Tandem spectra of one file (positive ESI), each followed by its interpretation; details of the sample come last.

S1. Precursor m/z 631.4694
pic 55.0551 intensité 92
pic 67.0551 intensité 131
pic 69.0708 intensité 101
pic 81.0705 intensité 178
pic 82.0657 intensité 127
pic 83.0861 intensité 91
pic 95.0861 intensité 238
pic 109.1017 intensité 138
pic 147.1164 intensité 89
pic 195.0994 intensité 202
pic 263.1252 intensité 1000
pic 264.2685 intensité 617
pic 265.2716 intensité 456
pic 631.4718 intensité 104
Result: Low-mass fragments fit 109.1017 C8H13+, 95.0861 C7H11+, 83.0861 C6H11+, 82.0657 C5H8N+, 81.0705 C6H9+. Retention time: 22.3 min.

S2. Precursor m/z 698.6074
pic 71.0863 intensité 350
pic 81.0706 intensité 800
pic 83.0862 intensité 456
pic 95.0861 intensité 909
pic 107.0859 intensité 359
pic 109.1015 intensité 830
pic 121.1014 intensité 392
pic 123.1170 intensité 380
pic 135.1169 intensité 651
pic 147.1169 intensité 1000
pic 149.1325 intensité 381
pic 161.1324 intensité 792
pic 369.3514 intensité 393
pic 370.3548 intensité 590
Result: C45H80NO4+; most likely C45H76O4 as [M+NH4]+. No structure assigned. Class: Steroids and steroid derivatives. Retention time: 22.4 min.
Peak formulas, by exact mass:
71.0863 = C5H11+
81.0706 = C6H9+
83.0862 = C6H11+
95.0861 = C7H11+
107.0859 = C8H11+
109.1015 = C8H13+
123.1170 = C9H15+
149.1325 = C11H17+

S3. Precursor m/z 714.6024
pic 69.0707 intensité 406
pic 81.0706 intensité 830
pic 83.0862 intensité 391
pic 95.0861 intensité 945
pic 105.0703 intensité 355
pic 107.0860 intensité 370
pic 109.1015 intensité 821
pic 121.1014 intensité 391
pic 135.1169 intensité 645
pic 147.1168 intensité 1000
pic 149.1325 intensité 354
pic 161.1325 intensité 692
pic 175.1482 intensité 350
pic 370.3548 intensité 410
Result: Low-mass fragments fit 109.1015 C8H13+, 107.0860 C8H11+, 105.0703 C8H9+, 95.0861 C7H11+, 83.0862 C6H11+, 81.0706 C6H9+. Retention time: 22.4 min.

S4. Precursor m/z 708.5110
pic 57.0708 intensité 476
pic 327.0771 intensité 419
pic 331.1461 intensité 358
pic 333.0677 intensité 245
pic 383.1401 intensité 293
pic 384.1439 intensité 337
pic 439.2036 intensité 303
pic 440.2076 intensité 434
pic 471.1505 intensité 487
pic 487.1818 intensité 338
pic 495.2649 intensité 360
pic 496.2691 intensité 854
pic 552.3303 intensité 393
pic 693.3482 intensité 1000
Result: Not annotated. Retention time: 22.3 min.

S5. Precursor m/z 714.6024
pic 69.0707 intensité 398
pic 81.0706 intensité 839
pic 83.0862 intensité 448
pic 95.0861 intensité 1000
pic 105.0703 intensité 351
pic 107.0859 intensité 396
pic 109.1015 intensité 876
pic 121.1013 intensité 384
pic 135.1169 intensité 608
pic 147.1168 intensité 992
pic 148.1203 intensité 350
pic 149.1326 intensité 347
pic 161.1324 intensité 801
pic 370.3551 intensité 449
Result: Low-mass fragments fit 109.1015 C8H13+, 107.0859 C8H11+, 105.0703 C8H9+, 95.0861 C7H11+, 83.0862 C6H11+, 81.0706 C6H9+. Retention time: 22.3 min.

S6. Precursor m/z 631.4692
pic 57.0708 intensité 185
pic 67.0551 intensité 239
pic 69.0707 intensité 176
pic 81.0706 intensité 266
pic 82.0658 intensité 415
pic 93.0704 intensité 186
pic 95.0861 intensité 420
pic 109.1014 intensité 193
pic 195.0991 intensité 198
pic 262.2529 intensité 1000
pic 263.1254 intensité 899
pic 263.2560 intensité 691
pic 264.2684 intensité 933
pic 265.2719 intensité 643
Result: Low-mass fragments fit 109.1014 C8H13+, 95.0861 C7H11+, 93.0704 C7H9+, 82.0658 C5H8N+, 81.0706 C6H9+. Retention time: 22.4 min.

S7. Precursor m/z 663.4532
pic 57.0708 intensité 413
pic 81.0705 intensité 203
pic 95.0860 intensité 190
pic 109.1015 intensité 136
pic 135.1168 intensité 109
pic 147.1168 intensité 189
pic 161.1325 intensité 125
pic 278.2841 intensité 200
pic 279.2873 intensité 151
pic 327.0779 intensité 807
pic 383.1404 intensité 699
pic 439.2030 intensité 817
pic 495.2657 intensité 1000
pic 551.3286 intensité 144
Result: C42H64O4P+; most likely C42H63O4P as [M+H]+. No structure assigned. Retention time: 22.4 min.

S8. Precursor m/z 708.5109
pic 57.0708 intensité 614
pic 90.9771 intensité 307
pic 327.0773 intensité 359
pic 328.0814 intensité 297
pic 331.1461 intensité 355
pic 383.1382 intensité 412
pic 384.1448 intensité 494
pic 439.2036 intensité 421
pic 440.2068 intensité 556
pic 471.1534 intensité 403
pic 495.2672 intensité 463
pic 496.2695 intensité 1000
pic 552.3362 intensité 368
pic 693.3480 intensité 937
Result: No annotation. Retention time: 22.4 min.

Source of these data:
Organism listed for the study: Homo sapiens
Acquired on: Q Exactive Plus
Title: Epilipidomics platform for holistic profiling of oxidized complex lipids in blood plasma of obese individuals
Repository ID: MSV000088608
